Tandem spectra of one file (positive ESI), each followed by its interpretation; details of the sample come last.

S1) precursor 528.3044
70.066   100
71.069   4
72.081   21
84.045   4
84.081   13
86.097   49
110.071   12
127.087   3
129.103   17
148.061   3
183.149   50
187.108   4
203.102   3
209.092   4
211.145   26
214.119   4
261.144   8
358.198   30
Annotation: Fragment formulas: 183.149 C10H19N2O+, 86.097 C5H12N+, 70.066 C4H8N+. Tentative composition C24H42N5O8+. Eluted at 2.0 min.

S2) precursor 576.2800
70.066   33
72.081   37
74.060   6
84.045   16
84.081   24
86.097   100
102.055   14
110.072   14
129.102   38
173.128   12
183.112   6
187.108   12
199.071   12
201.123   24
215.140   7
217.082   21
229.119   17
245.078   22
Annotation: By mass alone: 86.097 C5H12N+, 72.081 C4H10N+, 70.066 C4H8N+. Possible markers: 86.097 (leucine or isoleucine immonium), 70.066 (proline immonium). No formula scored well. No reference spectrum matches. Eluted at 2.0 min.

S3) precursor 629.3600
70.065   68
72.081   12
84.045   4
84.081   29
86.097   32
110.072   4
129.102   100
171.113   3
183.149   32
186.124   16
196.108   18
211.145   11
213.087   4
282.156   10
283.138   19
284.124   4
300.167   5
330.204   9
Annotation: Tentative composition C27H49N8O9+. This scan alone may not settle the call. Eluted at 2.0 min.

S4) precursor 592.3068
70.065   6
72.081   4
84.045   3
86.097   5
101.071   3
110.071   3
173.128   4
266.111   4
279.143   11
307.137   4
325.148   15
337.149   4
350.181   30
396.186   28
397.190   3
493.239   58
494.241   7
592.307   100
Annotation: Peaks explained: 493.239 C20H34N6NaO7+, 325.148 C12H22N4NaO5+, 279.143 C11H20N4NaO3+, 70.065 C4H8N+. Tentative composition C25H43N7NaO8+. Eluted at 2.0 min.

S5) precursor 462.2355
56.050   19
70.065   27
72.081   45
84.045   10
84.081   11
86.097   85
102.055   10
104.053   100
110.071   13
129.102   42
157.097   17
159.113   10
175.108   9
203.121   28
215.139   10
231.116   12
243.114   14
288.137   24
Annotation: Tentative composition C19H36N5O6S+. Eluted at 2.0 min.

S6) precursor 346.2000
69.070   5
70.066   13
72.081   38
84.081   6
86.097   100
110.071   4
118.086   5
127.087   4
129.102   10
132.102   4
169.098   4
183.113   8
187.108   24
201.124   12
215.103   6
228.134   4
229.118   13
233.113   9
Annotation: By mass alone: 86.097 C5H12N+, 72.081 C4H10N+, 70.066 C4H8N+. Possible markers: 86.097 (leucine or isoleucine immonium). No formula scored well. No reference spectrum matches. Eluted at 2.0 min.

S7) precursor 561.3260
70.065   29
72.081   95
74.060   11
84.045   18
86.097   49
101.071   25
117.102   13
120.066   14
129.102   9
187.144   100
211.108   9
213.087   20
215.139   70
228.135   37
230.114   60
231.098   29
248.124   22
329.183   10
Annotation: Fragments: 187.144 C9H19N2O2+, 72.081 C4H10N+. Ion C24H45N6O9+, likely [M+H]+ of C24H44N6O9; structure open. Eluted at 2.1 min.

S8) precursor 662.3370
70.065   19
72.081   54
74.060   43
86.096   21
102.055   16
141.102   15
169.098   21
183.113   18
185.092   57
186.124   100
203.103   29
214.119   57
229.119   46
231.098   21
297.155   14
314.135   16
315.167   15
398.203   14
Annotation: Ion C27H48N7O12+, likely [M+H]+ of C27H47N7O12; structure open. Eluted at 2.1 min.
Possible structures for C27H47N7O12 [M+H]+ (probability): CC(C)C(NC(=O)C(CCC(=O)O)NC(=O)C(NC(=O)C(NC(=O)C(NC(=O)C(N)CC(N)=O)C(C)C)C(C)O)C(C)O)C(=O)O (in silico) 0.20; not listed 0.80

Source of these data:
Sample origin: Mus musculus
Instrument: Q Exactive
Method: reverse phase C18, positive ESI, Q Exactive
Material: duodenum
Extract: methanol-water (1:1)
Title: ABX 3D Mouse Plates 1-16
Keywords: 3DMouse
